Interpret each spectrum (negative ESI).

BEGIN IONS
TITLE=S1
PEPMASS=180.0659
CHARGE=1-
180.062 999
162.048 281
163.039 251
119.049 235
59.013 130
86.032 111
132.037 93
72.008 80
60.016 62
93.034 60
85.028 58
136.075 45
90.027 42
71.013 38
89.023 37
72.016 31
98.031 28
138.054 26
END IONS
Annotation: Precursor loses NH3 to 163.039. By mass alone: 85.028 C4H5O2-, 72.008 C2H2NO2-, 71.013 C3H3O2-, 59.013 C2H3O2-. The spectrum may be mixed. Retention time: 84 s. Energy setting: 40.

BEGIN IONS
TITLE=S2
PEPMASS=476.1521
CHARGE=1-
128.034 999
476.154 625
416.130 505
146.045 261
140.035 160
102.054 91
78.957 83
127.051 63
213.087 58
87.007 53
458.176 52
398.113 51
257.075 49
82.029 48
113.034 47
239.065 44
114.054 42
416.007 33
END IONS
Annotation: Precursor loses C2H4O2 to 416.130. By mass alone: 140.035 C6H6NO3-, 128.034 C5H6NO3-, 102.054 C4H8NO2-, 87.007 C3H3O3-. Tentative formulas, best first: C18H26N3O12- 0.47. Retention time: 87 s. Energy setting: 40.

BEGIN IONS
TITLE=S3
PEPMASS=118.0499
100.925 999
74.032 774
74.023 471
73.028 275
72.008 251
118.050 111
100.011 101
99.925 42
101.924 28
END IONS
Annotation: Ion C4H8NO3-, likely [M-H]- of C4H9NO3; structure open. The spectrum may be mixed. Retention time: 84 s. Energy setting: 40.

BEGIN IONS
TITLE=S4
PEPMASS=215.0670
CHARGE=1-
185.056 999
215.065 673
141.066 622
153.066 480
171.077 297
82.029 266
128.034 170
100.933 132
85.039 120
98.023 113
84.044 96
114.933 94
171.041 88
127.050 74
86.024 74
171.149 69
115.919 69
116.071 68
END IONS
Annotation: Likely O=C1CCC(C(=O)NC(CO)C(=O)O)N1 or a close isomer (C8H12N2O5, [M-H]-). Class: Carboxylic acids and derivatives. Retention time: 84 s. Energy setting: 40.
Peaks: 215.065: precursor; 185.056: C7H9N2O4- (CH2O lost); 171.077: C7H11N2O3- (CO2 lost); 171.041: C6H7N2O4- (C2H4O lost); 153.066: C7H9N2O2- (CH2O3 lost); 141.066: C6H9N2O2- (C2H2O3 lost); 128.034: C5H6NO3- (C3H5NO2 lost); 127.050: C5H7N2O2- (C3H4O3 lost); 116.071: C5H10NO2- (C3HNO3 lost); 98.023: C4H4NO2-; 86.024: C3H4NO2-; 85.039: C3H5N2O-; 84.044: C4H6NO-; 82.029: C4H4NO-
Possible structures for C8H12N2O5 [M-H]- (probability): O=C1CCC(C(=O)NC(CO)C(=O)O)N1 0.70; other 0.30

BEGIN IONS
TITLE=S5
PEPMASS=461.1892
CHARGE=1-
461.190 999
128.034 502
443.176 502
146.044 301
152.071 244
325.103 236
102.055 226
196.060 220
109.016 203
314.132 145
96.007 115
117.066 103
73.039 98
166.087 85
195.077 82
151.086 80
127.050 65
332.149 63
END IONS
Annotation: Precursor loses H2O to 443.176. By mass alone: 102.055 C4H8NO2-, 73.039 C2H5N2O-. Tentative formulas, best first: C18H29N4O10- 0.47; C23H29N2O8- 0.13; C19H25N8O6- 0.10. Retention time: 87 s. Energy setting: 40.

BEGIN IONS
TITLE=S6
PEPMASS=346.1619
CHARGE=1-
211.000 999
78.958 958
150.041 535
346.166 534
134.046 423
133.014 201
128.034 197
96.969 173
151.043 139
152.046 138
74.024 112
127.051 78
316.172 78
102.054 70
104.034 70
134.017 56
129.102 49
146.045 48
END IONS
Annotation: By mass alone: 128.034 C5H6NO3-, 104.034 C3H6NO3-, 102.054 C4H8NO2-, 74.024 C2H4NO2-. The spectrum may be mixed. Retention time: 84 s. Energy setting: 40.

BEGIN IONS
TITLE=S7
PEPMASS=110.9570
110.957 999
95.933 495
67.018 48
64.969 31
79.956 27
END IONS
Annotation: [M-H]- of CH4O2S2; best candidate, uncertain: (sulfanylsulfonyl)methane, CS(=O)(=O)S. Class: Sulfonyls. The spectrum may be mixed. Retention time: 84 s. Energy setting: 40.
Peaks: 110.957: precursor; 64.969: HO2S- (CH2S lost)
Possible structures for CH4O2S2 [M-H]- (probability): (sulfanylsulfonyl)methane, CS(=O)(=O)S 0.52; sulfinosulfanylmethane, CSS(=O)O 0.14; other 0.34

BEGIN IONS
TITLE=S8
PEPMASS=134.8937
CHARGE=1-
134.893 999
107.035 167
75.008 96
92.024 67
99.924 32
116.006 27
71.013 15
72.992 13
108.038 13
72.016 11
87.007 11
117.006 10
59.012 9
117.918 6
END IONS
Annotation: No confident match or formula. Retention time: 84 s. Energy setting: 40.

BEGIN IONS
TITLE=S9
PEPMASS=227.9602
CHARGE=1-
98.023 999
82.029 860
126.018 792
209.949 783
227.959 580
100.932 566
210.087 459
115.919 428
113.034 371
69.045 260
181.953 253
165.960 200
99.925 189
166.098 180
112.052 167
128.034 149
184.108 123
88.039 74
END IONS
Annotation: Reads as inorganic or metal-containing ion. Retention time: 84 s. Energy setting: 40.

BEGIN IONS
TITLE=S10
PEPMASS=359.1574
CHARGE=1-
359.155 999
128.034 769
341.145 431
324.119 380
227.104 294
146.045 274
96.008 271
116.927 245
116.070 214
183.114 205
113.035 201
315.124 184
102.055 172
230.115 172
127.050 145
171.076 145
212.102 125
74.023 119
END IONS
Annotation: Tentatively Asn-Val-Glu, CC(C)C(NC(=O)C(N)CC(N)=O)C(=O)NC(CCC(=O)O)C(=O)O or a related isomer (C14H24N4O7, [M-H]-). Retention time: 85 s. Energy setting: 40.
Peaks: 359.155: precursor; 341.145: C14H21N4O6- (H2O lost); 324.119: C14H18N3O6- (H2O + NH3 lost); 212.102: C9H14N3O3-; 183.114: C9H15N2O2-; 171.076: C7H11N2O3-; 146.045: C5H8NO4-; 128.034: C5H6NO3-; 127.050: C5H7N2O2-; 116.070: C5H10NO2-; 113.035: C4H5N2O2-; 102.055: C4H8NO2-; 96.008: C4H2NO2-; 74.023: C2H4NO2-

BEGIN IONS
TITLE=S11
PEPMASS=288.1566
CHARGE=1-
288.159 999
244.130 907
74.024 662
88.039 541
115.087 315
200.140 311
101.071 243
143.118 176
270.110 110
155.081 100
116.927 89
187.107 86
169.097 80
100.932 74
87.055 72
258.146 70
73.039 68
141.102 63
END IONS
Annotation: Tentative formulas, best first: C12H22N3O5- 0.51. Top candidate: [M-H]- of C12H23N3O5. Assuming C12H22N3O5-: main product ions: 200.140 C9H18N3O2-, 187.107 C8H15N2O3-, 169.097 C8H13N2O2-, 155.081 C7H11N2O2-, 143.118 C7H15N2O-, 141.102 C7H13N2O-, 115.087 C5H11N2O-, 101.071 C4H9N2O-, 88.039 C3H6NO2-, 87.055 C3H7N2O-, 74.024 C2H4NO2-, 73.039 C2H5N2O-. Retention time: 84 s. Energy setting: 40.

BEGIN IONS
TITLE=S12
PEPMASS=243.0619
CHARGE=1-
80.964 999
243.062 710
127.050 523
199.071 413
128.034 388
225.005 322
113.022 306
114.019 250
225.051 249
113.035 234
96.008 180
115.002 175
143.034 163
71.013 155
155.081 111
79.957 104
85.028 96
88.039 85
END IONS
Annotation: Composition C9H11N2O6-; not identified further. Retention time: 86 s. Energy setting: 40.
Peaks: 243.062: precursor; 225.051: C9H9N2O5- (H2O lost); 199.071: C8H11N2O4- (CO2 lost); 155.081: C7H11N2O2- (C2O4 lost); 143.034: C6H7O4-; 128.034: C5H6NO3-; 127.050: C5H7N2O2-; 115.002: C4H3O4-; 114.019: C4H4NO3-; 113.035: C4H5N2O2-; 113.022: C5H5O3-; 96.008: C4H2NO2-; 88.039: C3H6NO2-; 85.028: C4H5O2-; 71.013: C3H3O2-

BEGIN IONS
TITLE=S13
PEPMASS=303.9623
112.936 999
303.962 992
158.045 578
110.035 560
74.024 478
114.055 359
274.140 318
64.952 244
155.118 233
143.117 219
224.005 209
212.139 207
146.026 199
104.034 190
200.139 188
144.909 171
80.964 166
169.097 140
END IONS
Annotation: By mass alone: 74.024 C2H4NO2-. Often a marker: 74.024 (glycinate); isomers are possible. The spectrum may be mixed. Retention time: 83 s. Energy setting: 40.

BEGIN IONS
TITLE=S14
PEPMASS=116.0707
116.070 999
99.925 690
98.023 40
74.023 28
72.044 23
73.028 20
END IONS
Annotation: Composition C5H10NO2-; not identified further. May be an in-source fragment. The spectrum may be mixed. Retention time: 85 s. Energy setting: 40.

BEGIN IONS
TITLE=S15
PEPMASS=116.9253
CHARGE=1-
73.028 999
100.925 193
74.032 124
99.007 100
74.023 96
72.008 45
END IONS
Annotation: Not annotated. The spectrum may be mixed. Retention time: 83 s. Energy setting: 40.

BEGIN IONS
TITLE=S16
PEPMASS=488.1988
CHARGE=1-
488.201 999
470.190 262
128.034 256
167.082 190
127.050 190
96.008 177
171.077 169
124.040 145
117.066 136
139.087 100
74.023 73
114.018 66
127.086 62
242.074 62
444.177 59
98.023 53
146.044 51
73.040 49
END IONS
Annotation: By mass alone: 139.087 C7H11N2O-, 128.034 C5H6NO3-, 114.018 C4H4NO3-, 74.023 C2H4NO2-, 73.040 C2H5N2O-. Often a marker: 74.023 (glycinate); isomers are possible. Retention time: 83 s. Energy setting: 40.

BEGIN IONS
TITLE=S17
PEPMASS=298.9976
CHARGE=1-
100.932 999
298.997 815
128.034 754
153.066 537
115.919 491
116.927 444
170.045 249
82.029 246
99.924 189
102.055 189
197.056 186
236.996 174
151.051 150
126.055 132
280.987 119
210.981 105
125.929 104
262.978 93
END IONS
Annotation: Unknown. Retention time: 85 s. Energy setting: 40.

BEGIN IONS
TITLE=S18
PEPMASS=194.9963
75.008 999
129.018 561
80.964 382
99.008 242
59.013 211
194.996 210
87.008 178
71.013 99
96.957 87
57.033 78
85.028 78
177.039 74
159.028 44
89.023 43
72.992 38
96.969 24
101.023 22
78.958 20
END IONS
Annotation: Ion C5H7O6S-, likely [M-H]- of C5H8O6S; structure open. The spectrum may be mixed. Retention time: 84 s. Energy setting: 40.
Peaks: 194.996: precursor; 129.018: C5H5O4- (H2O2S lost); 99.008: C4H3O3- (CH4O3S lost); 89.023: C3H5O3-; 87.008: C3H3O3-; 85.028: C4H5O2-; 80.964: HO3S-; 75.008: C2H3O3-; 71.013: C3H3O2-; 59.013: C2H3O2-; 57.033: C3H5O-

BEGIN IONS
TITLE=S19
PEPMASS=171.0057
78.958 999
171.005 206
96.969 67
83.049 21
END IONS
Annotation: Ion C3H8O6P-, likely [M-H]- of C3H9O6P; structure open. This scan alone may not settle the call. Retention time: 85 s. Energy setting: 40.
Peaks: 171.005: precursor; 96.969: H2O4P- (C3H6O2 lost); 78.958: O3P- (C3H8O3 lost)
Possible structures for C3H9O6P [M-H]- (probability): Glycerol 3-phosphate, O=P(O)(O)OCC(O)CO 0.48; Glycerol 2-phosphate, O=P(O)(O)OC(CO)CO 0.20; other 0.32

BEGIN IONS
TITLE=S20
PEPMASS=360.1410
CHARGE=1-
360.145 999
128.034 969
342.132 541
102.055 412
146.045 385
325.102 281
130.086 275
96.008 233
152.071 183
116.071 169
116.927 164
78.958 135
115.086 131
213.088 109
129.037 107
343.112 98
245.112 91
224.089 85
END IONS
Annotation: Precursor loses NH3 to 343.112, H2O + NH3 to 325.102. By mass alone: 128.034 C5H6NO3-, 116.071 C5H10NO2-, 115.086 C5H11N2O-, 102.055 C4H8NO2-. Retention time: 83 s. Energy setting: 40.

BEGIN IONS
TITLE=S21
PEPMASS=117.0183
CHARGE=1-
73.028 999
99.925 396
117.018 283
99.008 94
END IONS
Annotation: [M-H]- of C4H6O4; best candidate, uncertain: Succinic acid, O=C(O)CCC(=O)O. Retention time: 84 s. Energy setting: 40.
Peaks: 117.018: precursor; 99.008: C4H3O3- (H2O lost); 73.028: C3H5O2- (CO2 lost)
Possible structures for C4H6O4 [M-H]- (probability): Succinic acid, O=C(O)CCC(=O)O 0.65; other 0.35

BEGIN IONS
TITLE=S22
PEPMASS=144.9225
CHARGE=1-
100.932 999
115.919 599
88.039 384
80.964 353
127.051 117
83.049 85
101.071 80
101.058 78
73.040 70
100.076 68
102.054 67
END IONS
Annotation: Reads as inorganic or metal-containing ion. Retention time: 83 s. Energy setting: 40.

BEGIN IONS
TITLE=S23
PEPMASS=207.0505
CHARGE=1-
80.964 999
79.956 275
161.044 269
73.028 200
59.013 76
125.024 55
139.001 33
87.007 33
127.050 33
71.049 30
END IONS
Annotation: Composition C7H11O7-; not identified further. Some main peaks are unassigned, so the spectrum may be mixed. Retention time: 84 s. Energy setting: 40.

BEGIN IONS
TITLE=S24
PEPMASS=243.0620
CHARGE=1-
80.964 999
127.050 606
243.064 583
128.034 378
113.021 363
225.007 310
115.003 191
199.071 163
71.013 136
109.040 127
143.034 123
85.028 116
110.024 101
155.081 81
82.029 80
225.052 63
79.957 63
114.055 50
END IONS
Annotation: Precursor loses CO2 to 199.071. By mass alone: 128.034 C5H6NO3-, 115.003 C4H3O4-, 110.024 C5H4NO2-, 109.040 C5H5N2O-, 71.013 C3H3O2-. Retention time: 83 s. Energy setting: 40.

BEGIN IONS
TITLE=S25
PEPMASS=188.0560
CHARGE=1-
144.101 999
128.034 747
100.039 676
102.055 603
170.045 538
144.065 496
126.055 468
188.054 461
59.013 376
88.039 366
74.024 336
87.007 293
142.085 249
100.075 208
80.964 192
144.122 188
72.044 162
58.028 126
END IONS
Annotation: Composition C7H10NO5-; not identified further. Class: Carboxylic acids and derivatives. This scan alone may not settle the call. Retention time: 87 s. Energy setting: 40.
Peaks: 188.054: precursor; 170.045: C7H8NO4- (H2O lost); 144.065: C6H10NO3- (CO2 lost); 128.034: C5H6NO3- (C2H4O2 lost); 126.055: C6H8NO2- (CH2O3 lost); 102.055: C4H8NO2- (C3H2O3 lost); 100.075: C5H10NO- (C2O4 lost); 100.039: C4H6NO2- (C3H4O3 lost); 88.039: C3H6NO2-; 87.007: C3H3O3-; 74.024: C2H4NO2-; 72.044: C3H6NO-; 59.013: C2H3O2-; 58.028: C2H4NO-
